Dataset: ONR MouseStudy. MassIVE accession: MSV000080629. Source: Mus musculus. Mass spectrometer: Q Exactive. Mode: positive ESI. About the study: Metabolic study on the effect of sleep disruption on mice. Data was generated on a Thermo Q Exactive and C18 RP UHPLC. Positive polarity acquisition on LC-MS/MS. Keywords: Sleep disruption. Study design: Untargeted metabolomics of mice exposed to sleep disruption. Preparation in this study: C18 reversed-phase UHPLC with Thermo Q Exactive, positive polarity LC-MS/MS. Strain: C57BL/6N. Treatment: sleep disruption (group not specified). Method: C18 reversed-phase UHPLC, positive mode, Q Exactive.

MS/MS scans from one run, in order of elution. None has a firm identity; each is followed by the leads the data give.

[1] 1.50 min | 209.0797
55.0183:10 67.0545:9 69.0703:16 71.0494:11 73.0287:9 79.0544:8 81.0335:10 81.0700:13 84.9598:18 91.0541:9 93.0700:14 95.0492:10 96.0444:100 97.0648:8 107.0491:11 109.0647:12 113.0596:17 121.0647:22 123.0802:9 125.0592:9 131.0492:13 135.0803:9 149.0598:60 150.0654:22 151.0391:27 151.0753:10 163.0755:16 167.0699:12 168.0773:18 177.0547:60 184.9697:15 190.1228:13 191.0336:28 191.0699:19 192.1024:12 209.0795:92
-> Precursor loses H2O to 191.0699, CH4O to 177.0547, CH2O2 to 163.0755, C2H4O2 to 149.0598. Fragments: 177.0547 C10H9O3+, 151.0391 C8H7O3+, 149.0598 C9H9O2+. Composition C11H13O4+; not identified further. Possibly formed in the source. Confidence 0.99.

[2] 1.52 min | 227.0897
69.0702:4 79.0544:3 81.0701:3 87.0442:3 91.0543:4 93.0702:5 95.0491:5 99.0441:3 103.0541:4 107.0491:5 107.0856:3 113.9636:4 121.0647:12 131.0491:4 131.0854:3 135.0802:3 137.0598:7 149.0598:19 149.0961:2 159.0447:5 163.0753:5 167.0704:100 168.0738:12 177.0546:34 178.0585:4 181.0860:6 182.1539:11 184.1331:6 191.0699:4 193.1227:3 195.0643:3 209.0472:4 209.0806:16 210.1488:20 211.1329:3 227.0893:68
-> Precursor loses H2O to 209.0806. Ranked ion formulas (unconfirmed): C11H15O5+ 0.83. The first would be C11H14O5 as [M+H]+. Assuming C11H15O5+: fragment formulas: 209.0806 C11H13O4+, 177.0546 C10H9O3+, 167.0704 C9H11O3+, 149.0598 C9H9O2+. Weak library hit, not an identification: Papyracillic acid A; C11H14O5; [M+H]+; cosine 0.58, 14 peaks.

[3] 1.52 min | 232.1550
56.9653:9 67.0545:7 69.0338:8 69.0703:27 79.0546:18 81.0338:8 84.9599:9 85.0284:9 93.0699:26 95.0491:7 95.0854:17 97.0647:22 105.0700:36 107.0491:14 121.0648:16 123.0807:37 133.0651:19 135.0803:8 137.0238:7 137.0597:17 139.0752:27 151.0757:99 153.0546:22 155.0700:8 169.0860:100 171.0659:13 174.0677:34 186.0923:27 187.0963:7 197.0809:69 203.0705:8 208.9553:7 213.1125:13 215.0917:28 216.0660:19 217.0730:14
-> Assigned ions: 169.0860 C9H13O3+, 151.0757 C9H11O2+, 139.0752 C8H11O2+, 123.0807 C8H11O+, 105.0700 C8H9+, 69.0703 C5H9+. Tentative composition C11H22NO4+. Confidence 0.63.

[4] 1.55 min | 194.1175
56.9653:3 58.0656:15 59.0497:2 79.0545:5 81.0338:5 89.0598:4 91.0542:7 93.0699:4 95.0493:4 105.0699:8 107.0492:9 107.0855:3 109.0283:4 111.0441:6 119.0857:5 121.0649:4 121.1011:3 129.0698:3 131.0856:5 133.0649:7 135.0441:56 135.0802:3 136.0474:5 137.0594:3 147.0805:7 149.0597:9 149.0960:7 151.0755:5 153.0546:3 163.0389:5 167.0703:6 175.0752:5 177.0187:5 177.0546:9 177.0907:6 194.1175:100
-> Precursor loses NH3 to 177.0907, CH3NO to 149.0960, C2H7N to 149.0597, C3H9N to 135.0441. Fragments: 135.0441 C8H7O2+, 58.0656 C3H8N+. Likely formula C11H15NO2 ([M+H]+, ion C11H16NO2+). Confidence 0.72.

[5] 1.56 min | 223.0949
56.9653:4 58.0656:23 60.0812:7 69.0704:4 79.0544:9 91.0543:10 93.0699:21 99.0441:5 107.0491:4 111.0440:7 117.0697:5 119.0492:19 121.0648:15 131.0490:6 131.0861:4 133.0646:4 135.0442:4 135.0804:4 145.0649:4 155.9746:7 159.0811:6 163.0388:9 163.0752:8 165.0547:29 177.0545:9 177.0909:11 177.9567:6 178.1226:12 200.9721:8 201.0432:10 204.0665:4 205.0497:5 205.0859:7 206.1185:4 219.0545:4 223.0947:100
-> Precursor loses CH2O2 to 177.0909, C2H6O to 177.0545, C2H4O2 to 163.0752, C5H8O4 to 91.0543. Tentative composition C10H16NaO4+. A better scan would help confirm this.

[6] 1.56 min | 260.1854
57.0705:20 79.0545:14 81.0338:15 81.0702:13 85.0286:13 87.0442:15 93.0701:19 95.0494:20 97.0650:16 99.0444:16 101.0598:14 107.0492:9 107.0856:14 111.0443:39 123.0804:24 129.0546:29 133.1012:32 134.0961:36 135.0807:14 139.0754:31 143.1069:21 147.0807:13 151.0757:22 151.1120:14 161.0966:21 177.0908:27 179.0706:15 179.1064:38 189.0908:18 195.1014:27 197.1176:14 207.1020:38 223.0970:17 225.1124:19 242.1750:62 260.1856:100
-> Precursor loses H2O to 242.1750. Assigned ions: 242.1750 C13H24NO3+, 179.1064 C11H15O2+, 111.0443 C6H7O2+. Tentative composition C13H26NO4+. Confidence 0.84.

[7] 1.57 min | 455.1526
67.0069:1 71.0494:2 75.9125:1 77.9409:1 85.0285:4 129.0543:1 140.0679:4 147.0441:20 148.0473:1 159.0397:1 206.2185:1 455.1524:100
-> Likely formula C21H28O12 ([M+H-H2O]+, ion C21H27O11+). A better scan would help confirm this. Confidence 0.71.

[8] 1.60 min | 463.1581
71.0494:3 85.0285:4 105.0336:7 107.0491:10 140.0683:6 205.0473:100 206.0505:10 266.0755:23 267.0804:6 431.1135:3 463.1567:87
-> Main product ions: 205.0473 C9H10NaO4+, 107.0491 C7H7O+, 105.0336 C7H5O+. [M+Na]+ of C21H28O10; best candidate, uncertain: COc1cc(C(O)C(CO)Oc2c(OC)cc(C(O)C(O)CO)cc2OC)ccc1O. Confidence 0.57.
Ranked candidates for C21H28O10 [M+Na]+: 0.57 COc1cc(C(O)C(CO)Oc2c(OC)cc(C(O)C(O)CO)cc2OC)ccc1O | 0.43 something else

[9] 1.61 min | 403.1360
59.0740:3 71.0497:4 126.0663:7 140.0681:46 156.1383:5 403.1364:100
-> Tentative composition C19H24NaO8+. Another ion of the same compound would help confirm this.

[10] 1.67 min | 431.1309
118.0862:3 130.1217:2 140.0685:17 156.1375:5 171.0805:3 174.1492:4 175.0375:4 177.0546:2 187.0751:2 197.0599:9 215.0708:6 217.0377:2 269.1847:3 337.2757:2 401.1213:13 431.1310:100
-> Precursor loses CH2O to 401.1213. Likely formula C20H24O9 ([M+Na]+, ion C20H24NaO9+). Another ion of the same compound would help confirm this. Confidence 0.81.

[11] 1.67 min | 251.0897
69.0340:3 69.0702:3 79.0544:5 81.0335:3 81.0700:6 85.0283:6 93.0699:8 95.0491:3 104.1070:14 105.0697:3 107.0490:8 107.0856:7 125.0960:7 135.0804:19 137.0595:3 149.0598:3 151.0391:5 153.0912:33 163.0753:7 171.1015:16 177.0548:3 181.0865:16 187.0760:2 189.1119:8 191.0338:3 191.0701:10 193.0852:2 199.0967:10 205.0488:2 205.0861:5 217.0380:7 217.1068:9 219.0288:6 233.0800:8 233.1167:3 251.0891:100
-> Precursor loses H2O to 233.0800, CH2O2 to 205.0861, C2H4O2 to 191.0701. Tentative composition C13H15O5+. Confidence 0.69.

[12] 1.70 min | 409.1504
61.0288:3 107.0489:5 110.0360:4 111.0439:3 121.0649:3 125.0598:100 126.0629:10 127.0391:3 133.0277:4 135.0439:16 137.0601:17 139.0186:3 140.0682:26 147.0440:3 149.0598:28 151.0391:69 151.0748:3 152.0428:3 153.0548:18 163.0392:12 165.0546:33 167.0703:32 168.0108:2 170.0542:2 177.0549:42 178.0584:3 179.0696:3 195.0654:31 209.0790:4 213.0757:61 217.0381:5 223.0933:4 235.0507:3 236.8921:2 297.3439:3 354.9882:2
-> Fragments: 213.0757 C10H13O5+, 177.0549 C10H9O3+, 151.0391 C8H7O3+, 125.0598 C7H9O2+. Likely formula C20H24O9 ([M+H]+, ion C20H25O9+). Confidence 0.85.
Ranked candidates for C20H24O9 [M+H]+: 0.08 COc1cc(C(=O)C(CO)Oc2ccc(C(O)C(O)CO)cc2OC)ccc1O (in silico) | 0.03 COc1cc(C(O)C(CO)Oc2c(OC)cc(C(=O)CO)cc2OC)ccc1O | 0.89 something else

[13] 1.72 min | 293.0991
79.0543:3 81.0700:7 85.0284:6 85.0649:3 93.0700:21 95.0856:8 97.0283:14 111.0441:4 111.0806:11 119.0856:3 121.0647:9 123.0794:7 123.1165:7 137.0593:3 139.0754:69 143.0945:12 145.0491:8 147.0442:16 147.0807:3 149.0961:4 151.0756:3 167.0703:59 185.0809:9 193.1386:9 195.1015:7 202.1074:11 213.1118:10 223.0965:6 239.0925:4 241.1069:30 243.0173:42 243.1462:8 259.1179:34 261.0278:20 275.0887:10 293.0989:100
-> Precursor loses H2O to 275.0887. Tentative composition C13H18NaO6+. A better scan would help confirm this. Confidence 0.67.

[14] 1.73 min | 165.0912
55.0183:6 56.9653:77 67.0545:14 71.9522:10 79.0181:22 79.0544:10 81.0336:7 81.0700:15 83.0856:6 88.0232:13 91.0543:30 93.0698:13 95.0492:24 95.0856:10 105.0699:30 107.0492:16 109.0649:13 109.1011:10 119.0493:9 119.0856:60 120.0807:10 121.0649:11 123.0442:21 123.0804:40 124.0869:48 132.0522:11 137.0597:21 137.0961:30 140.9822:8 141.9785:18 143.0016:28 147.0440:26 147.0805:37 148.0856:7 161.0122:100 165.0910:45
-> Precursor loses H2O to 147.0805, C2H2O to 123.0804, CH2O2 to 119.0856, C2H4O2 to 105.0699. Fragments with one fitting formula: 119.0856 C9H11+, 105.0699 C8H9+, 91.0543 C7H7+, 81.0700 C6H9+, 79.0181 C5H3O+. No formula scored well. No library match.

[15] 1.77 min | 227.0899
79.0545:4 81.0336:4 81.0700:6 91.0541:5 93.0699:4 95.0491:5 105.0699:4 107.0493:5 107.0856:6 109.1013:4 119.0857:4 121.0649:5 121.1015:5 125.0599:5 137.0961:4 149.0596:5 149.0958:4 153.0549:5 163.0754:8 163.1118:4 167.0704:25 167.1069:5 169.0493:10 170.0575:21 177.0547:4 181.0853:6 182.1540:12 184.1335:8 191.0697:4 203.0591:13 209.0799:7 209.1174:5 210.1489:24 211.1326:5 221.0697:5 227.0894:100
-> Precursor loses H2O to 209.0799, CH2O2 to 181.0853, C2H4O2 to 167.0704, CH2O2 + H2O to 163.0754. Fragments with one fitting formula: 109.1013 C8H13+, 107.0856 C8H11+, 105.0699 C8H9+, 91.0541 C7H7+, 81.0700 C6H9+. No formula scored well. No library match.
